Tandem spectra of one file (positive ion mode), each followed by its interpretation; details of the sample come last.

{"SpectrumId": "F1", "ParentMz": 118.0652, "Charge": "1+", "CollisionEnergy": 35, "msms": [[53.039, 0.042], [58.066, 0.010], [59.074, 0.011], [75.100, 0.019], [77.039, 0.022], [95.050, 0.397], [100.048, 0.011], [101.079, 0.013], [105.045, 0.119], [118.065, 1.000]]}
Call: Ion formula probably C8H8N+. RT 119 s.

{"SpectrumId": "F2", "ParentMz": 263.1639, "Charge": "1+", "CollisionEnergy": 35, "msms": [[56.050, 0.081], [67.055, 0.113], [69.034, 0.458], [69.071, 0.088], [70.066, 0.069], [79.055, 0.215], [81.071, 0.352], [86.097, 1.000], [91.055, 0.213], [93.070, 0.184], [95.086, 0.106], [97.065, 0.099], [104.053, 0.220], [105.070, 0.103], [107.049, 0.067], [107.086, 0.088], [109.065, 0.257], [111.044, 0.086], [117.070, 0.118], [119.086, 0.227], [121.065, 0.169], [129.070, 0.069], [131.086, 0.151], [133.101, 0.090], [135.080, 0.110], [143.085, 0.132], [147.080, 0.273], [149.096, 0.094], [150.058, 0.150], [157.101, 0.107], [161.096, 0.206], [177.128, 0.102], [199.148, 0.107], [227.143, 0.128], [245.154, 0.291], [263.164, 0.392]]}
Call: Precursor loses H2O to 245.154, 2 H2O to 227.143, CH2O2 + H2O to 199.148. Small ions: 161.096 C11H13O+, 147.080 C10H11O+, 143.085 C11H11+, 135.080 C9H11O+, 133.101 C10H13+, 131.086 C10H11+, 129.070 C10H9+, 121.065 C8H9O+, 119.086 C9H11+, 117.070 C9H9+, 111.044 C6H7O2+, 109.065 C7H9O+, 107.086 C8H11+, 107.049 C7H7O+, 105.070 C8H9+, 97.065 C6H9O+, 95.086 C7H11+, 93.070 C7H9+, 91.055 C7H7+, 86.097 C5H12N+, 81.071 C6H9+, 79.055 C6H7+, 70.066 C4H8N+. Commonly read as 91.055 (benzyl or tropylium), 86.097 (leucine or isoleucine immonium), though other structures fit. RT 120 s.

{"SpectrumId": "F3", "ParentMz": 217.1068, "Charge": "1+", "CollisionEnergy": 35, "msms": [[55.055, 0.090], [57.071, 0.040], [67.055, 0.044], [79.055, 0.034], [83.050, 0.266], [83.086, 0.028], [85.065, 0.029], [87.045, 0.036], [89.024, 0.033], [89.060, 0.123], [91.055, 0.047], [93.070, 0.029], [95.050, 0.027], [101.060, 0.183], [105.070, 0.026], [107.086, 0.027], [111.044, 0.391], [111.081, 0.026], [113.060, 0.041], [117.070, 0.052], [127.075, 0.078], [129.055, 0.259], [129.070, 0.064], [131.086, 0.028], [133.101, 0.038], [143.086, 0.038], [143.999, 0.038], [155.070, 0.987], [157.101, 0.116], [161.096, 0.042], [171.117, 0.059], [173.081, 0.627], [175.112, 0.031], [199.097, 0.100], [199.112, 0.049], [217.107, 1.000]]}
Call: Tentatively Lactone G (AA-DEG), O=C1CCCCC(=O)OCCOCCO1 (C10H16O5, [M+H]+). RT 124 s.
Fragment ions: 55.055 C4H7+; 57.071 C4H9+; 67.055 C5H7+; 83.050 C5H7O+; 89.060 C4H9O2+; 91.055 C7H7+; 101.060 C5H9O2+; 111.044 C6H7O2+; 113.060 C6H9O2+; 117.070 C9H9+; 127.075 C7H11O2+ (loss of C3H6O3); 129.055 C6H9O3+ (loss of C4H8O2); 155.070 C8H11O3+ (loss of C2H6O2); 173.081 C8H13O4+ (loss of C2H4O); 199.097 C10H15O4+ (loss of H2O); 217.107 C10H17O5+ (precursor)
Ranked candidates for C10H16O5 [M+H]+: Lactone G (AA-DEG), O=C1CCCCC(=O)OCCOCCO1, p=0.60; something else, p=0.40

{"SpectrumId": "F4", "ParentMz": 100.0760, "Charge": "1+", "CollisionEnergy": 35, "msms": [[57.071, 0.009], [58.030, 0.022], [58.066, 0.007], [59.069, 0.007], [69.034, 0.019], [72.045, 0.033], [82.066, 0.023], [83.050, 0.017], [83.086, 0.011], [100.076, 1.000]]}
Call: Likely formula C5H9NO ([M+H]+, ion C5H10NO+). RT 120 s.
Fragment ions: 57.071 C4H9+ (loss of HNCO); 58.030 C2H4NO+ (loss of C3H6); 58.066 C3H8N+ (loss of C2H2O); 69.034 C4H5O+ (loss of CH5N); 72.045 C3H6NO+ (loss of C2H4); 82.066 C5H8N+ (loss of H2O); 83.050 C5H7O+ (loss of NH3); 100.076 C5H10NO+ (precursor)
Ranked candidates for C5H9NO [M+H]+: Butyl isocyanate, CCCCN=C=O, p=0.16; 4-ethylazetidin-2-one, CCC1CC(=O)N1, p=0.07; something else, p=0.77

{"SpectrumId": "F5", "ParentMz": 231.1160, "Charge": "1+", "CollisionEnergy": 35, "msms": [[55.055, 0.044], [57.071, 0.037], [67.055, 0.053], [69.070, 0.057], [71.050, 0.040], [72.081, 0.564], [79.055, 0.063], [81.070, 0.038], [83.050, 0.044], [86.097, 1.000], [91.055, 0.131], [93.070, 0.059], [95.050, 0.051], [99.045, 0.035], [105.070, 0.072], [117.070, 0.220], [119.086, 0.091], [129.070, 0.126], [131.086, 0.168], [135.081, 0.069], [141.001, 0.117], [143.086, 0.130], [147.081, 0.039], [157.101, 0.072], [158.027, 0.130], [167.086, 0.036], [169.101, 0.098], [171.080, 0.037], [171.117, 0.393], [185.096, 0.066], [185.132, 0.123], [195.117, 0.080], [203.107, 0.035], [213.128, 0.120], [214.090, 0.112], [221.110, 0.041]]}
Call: Ion formula C10H19N2O2S+; adduct and structure open. This scan alone may not settle the call. RT 120 s.
Fragment ions: 55.055 C4H7+; 67.055 C5H7+; 69.070 C5H9+; 71.050 C4H7O+; 72.081 C4H10N+; 79.055 C6H7+; 83.050 C5H7O+; 86.097 C5H12N+; 91.055 C7H7+; 93.070 C7H9+; 95.050 C6H7O+; 105.070 C8H9+; 117.070 C9H9+; 119.086 C9H11+; 129.070 C10H9+; 131.086 C10H11+; 135.081 C9H11O+ (loss of CH8N2OS); 158.027 C6H8NO2S+ (loss of C4H11N); 214.090 C10H16NO2S+ (loss of NH3)

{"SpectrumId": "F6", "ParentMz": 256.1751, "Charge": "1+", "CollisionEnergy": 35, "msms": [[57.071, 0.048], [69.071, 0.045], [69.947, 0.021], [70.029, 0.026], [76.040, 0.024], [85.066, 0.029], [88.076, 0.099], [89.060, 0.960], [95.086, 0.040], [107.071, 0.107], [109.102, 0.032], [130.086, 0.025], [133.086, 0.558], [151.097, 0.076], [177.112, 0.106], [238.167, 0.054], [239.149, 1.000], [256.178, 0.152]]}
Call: [M+NH4]+ of C10H22O6, probably pentaethylene glycol, OCCOCCOCCOCCOCCO. Likely class: Organooxygen compounds. RT 117 s.
Fragment ions: 57.071 C4H9+; 69.071 C5H9+; 89.060 C4H9O2+ (*CCOCCO); 107.071 C4H11O3+ (*OCCOCCO); 133.086 C6H13O3+ (*CCOCCOCCO); 151.097 C6H15O4+ (*OCCOCCOCCO); 177.112 C8H17O4+ (*CCOCCOCCOCCO); 239.149 C10H23O6+ (loss of NH3); 256.178 C10H26NO6+ (precursor)
Ranked candidates for C10H22O6 [M+NH4]+: pentaethylene glycol, OCCOCCOCCOCCOCCO, p=0.90; something else, p=0.10

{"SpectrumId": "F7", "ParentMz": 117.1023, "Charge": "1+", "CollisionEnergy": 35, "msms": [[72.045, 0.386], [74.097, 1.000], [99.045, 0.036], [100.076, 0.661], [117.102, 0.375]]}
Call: [M+H]+ of C5H12N2O, probably 1,1-diethylurea, CCN(CC)C(N)=O. Likely class: Organic carbonic acids and derivatives. RT 123 s.
Fragment ions: 72.045 C3H6NO+ (loss of C2H7N); 74.097 C4H12N+ (loss of HNCO); 100.076 C5H10NO+ (loss of NH3); 117.102 C5H13N2O+ (precursor)
Ranked candidates for C5H12N2O [M+H]+: 1,1-diethylurea, CCN(CC)C(N)=O, p=0.75; something else, p=0.25

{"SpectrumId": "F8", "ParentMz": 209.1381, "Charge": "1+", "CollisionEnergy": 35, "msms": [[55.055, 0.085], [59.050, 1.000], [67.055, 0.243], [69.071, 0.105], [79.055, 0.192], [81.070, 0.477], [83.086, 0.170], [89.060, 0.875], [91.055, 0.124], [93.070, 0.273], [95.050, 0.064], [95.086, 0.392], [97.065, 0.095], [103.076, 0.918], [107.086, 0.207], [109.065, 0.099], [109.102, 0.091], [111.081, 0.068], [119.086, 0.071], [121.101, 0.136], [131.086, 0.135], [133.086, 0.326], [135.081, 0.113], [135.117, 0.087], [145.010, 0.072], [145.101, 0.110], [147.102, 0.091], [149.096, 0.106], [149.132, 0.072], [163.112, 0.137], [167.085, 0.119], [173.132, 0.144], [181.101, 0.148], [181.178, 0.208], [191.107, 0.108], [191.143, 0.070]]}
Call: [M+H]+ of C9H20O5, probably COCCOCCOCCOCCO. Likely class: Organooxygen compounds. RT 119 s.
Fragment ions: 55.055 C4H7+; 59.050 C3H7O+; 67.055 C5H7+; 69.071 C5H9+; 79.055 C6H7+; 81.070 C6H9+; 83.086 C6H11+; 89.060 C4H9O2+; 91.055 C7H7+; 93.070 C7H9+; 95.050 C6H7O+; 95.086 C7H11+; 97.065 C6H9O+; 103.076 C5H11O2+ (*CCOCCOC); 107.086 C8H11+; 109.065 C7H9O+; 109.102 C8H13+; 111.081 C7H11O+ (loss of C2H10O4); 119.086 C9H11+ (loss of H10O5); 133.086 C6H13O3+ (loss of C3H8O2); 147.102 C7H15O3+ (*CCOCCOCCOC)
Ranked candidates for C9H20O5 [M+H]+: COCCOCCOCCOCCO, p=0.77; something else, p=0.23

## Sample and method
Acquired on: Q Exactive
Material: marine particulate matter on filter
Method: HILIC positive mode DDA
Latitude and longitude as deposited: 48.15 N, 123.01 W
Time: 48 hours
Treatment: 13C7,15N-labelled homarine
Setting: Puget Sound seawater, 8 m depth, summer
Dose: 90 nM
Data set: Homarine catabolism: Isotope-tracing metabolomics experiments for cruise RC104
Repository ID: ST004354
